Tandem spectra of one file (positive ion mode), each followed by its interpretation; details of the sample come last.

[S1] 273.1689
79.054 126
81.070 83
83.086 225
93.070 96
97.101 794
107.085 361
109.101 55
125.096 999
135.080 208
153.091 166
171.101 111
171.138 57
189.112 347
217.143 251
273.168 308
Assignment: Likely formula C14H24O5 ([M+H]+, ion C14H25O5+). Confidence 0.84. Eluted at 308 s.

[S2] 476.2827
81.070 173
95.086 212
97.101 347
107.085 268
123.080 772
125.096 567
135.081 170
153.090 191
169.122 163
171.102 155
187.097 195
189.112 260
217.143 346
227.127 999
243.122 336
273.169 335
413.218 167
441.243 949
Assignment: Small ions: 169.122 C10H17O2+, 107.085 C8H11+, 97.101 C7H13+, 95.086 C7H11+, 81.070 C6H9+. Eluted at 307 s.

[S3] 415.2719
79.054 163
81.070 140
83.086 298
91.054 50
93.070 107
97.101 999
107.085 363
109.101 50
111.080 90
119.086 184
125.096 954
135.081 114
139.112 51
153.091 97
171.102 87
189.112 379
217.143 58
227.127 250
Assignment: Small ions: 119.086 C9H11+, 107.085 C8H11+, 97.101 C7H13+, 83.086 C6H11+, 79.054 C6H7+. Eluted at 308 s.

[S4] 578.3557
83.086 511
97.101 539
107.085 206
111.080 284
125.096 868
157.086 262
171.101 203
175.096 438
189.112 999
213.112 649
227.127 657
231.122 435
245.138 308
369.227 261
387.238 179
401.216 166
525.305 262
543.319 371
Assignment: Neutral losses: H2O + NH3 to 543.319. Ion formula probably C28H52NO11+. Eluted at 306 s.

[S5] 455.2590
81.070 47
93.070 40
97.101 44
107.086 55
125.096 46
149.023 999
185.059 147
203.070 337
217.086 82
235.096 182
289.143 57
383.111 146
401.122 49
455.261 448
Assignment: Ion formula probably C22H40NaO8+. Another ion of the same compound would help confirm this. Confidence 0.75. Eluted at 307 s.

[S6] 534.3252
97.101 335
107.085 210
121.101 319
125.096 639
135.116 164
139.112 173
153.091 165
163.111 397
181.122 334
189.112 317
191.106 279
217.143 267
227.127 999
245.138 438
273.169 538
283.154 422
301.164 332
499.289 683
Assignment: Neutral losses: H2O + NH3 to 499.289. Small ions: 163.111 C11H15O+, 139.112 C9H15O+, 135.116 C10H15+, 107.085 C8H11+, 97.101 C7H13+. Ranked ion formulas (unconfirmed): C26H48NO10+ 0.36. Eluted at 312 s.

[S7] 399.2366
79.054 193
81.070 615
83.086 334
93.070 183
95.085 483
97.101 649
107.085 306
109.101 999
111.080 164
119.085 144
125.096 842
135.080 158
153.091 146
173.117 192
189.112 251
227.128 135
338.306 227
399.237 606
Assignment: Ion formula C21H35O7+; adduct and structure open. A better scan would help confirm this. Confidence 0.90. Eluted at 307 s.

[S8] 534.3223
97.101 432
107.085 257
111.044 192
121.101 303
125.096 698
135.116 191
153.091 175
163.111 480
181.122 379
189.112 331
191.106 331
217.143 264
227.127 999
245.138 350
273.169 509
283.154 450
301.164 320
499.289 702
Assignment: Small ions: 163.111 C11H15O+, 135.116 C10H15+, 111.044 C6H7O2+, 107.085 C8H11+, 97.101 C7H13+. Eluted at 312 s.

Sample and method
Source given for the study: Homo sapiens
Acquired on: Q Exactive
Preparation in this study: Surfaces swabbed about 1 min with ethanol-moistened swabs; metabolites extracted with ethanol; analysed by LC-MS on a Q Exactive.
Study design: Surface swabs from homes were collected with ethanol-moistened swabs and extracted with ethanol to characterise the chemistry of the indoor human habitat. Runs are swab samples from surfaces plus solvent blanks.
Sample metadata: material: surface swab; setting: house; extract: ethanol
Study: Homechem LCMS data
Keywords: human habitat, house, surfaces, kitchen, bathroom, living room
